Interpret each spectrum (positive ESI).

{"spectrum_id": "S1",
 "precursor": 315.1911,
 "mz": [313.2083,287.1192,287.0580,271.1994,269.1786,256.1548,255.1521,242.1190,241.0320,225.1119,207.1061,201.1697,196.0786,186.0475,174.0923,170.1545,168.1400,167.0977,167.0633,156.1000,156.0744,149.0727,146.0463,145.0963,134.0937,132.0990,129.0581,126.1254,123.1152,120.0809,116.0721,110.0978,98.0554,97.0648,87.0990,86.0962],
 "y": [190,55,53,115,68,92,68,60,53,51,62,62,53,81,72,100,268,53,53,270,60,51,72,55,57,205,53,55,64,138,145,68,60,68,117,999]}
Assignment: Likely formula C15H26N2O5 ([M+H]+, ion C15H27N2O5+). A better scan would help confirm this. Retention 183 s.
Annotated peaks: 271.1994 = C14H27N2O3+ (loss of CO2) | 256.1548 = C13H22NO4+ (loss of C2H5NO) | 225.1119 = C12H17O4+ (loss of C3H10N2O) | 156.1000 = C8H14NO2+ | 145.0963 = C6H13N2O2+ | 123.1152 = C9H15+ | 97.0648 = C6H9O+ | 86.0962 = C5H12N+

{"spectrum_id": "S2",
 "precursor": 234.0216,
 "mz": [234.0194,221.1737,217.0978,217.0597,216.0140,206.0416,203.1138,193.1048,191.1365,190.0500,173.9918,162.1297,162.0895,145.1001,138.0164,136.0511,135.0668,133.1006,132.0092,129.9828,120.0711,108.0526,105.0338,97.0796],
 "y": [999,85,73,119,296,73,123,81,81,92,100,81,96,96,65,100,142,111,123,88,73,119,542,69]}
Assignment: The ion is C11H8NO3S+. A better scan would help confirm this. Retention 184 s.

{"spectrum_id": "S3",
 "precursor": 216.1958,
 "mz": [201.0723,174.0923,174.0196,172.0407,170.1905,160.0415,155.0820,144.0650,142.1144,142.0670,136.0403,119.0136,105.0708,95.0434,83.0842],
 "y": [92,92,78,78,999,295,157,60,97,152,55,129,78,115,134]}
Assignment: Likely formula C12H25NO2 ([M+H]+, ion C12H26NO2+). Class: Carboxylic acids and derivatives. Retention 184 s.
Annotated peaks: 170.1905 = C11H24N+ (loss of CH2O2) | 83.0842 = C6H11+

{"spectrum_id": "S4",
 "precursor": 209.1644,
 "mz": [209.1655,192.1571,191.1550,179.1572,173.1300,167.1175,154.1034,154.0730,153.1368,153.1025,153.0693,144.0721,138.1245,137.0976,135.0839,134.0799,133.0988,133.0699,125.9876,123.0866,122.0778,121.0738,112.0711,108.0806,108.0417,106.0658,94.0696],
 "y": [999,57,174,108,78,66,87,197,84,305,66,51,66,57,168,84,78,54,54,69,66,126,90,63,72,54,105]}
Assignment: Likely formula C12H20N2O ([M+H]+, ion C12H21N2O+). Retention 185 s.

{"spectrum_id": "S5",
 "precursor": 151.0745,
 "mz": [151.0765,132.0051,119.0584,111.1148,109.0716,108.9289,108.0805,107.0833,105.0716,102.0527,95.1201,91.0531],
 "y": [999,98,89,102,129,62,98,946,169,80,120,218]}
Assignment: Precursor loses CO2 to 107.0833, C2H4O2 to 91.0531. No formula scored well. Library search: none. Retention 186 s.

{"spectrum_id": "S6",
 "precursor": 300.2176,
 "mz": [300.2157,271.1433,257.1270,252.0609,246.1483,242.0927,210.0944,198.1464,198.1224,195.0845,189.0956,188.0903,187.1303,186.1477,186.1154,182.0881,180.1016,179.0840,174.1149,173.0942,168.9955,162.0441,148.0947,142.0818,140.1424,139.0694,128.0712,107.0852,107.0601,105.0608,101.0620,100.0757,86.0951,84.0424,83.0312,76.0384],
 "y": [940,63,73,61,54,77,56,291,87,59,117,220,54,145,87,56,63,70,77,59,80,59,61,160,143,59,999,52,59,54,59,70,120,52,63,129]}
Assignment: Likely formula C16H29NO4 ([M+H]+, ion C16H30NO4+). Retention 186 s.
Annotated peaks: 300.2157 = C16H30NO4+ (precursor) | 198.1464 = C11H20NO2+ | 188.0903 = C8H14NO4+ | 186.1477 = C10H20NO2+ | 140.1424 = C9H18N+ | 128.0712 = C6H10NO2+ | 107.0852 = C8H11+ | 100.0757 = C5H10NO+ | 86.0951 = C5H12N+ | 76.0384 = C2H6NO2+

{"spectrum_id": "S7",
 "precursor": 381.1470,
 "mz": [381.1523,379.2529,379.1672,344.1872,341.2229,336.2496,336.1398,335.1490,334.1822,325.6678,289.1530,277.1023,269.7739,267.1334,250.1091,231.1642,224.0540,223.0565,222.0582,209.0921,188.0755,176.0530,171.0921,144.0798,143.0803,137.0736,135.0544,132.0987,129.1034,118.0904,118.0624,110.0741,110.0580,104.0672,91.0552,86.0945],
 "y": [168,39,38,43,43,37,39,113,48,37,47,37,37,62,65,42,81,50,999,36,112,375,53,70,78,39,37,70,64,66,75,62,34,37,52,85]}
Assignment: Likely formula C18H24N2O5S ([M+H]+, ion C18H25N2O5S+). A better scan would help confirm this. Retention 186 s.
Annotated peaks: 289.1530 = C16H21N2O3+ (loss of C2H4O2S) | 267.1334 = C13H19N2O4+ | 250.1091 = C10H20NO4S+ | 224.0540 = C10H10NO5+ | 223.0565 = C15H11S+ | 222.0582 = C11H12NO2S+ | 176.0530 = C10H10NS+ | 171.0921 = C11H11N2+ | 144.0798 = C10H10N+ | 143.0803 = C6H11N2O2+

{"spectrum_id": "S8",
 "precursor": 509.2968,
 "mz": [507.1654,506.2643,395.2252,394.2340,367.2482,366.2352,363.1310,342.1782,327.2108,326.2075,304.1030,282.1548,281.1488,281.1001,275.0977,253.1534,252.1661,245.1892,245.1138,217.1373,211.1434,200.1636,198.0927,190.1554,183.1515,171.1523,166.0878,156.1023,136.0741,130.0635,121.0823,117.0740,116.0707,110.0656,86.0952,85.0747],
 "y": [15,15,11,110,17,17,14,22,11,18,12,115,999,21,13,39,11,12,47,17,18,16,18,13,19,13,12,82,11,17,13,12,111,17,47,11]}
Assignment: Small ions: 156.1023 C8H14NO2+, 116.0707 C5H10NO2+. No formula scored well. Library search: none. Retention 187 s.

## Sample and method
Species named by the depositors: Homo sapiens
Mass spectrometer: maXis
Study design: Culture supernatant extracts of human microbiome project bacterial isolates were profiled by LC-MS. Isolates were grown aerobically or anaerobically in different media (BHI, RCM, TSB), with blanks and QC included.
Preparation in this study: Culture supernatant cleaned by Oasis HLB SPE (wash 5% methanol, elute 100% methanol); reverse phase C18 LC-MS, positive ESI, maXis Impact HD.
Medium: reinforced clostridial medium
Setting: aerobic
Material: culture supernatant
Extract: SPE, 100% methanol elution
Strain: Shigella sp. D9
Method: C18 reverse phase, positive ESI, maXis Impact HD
Dataset: HMP cultures full set
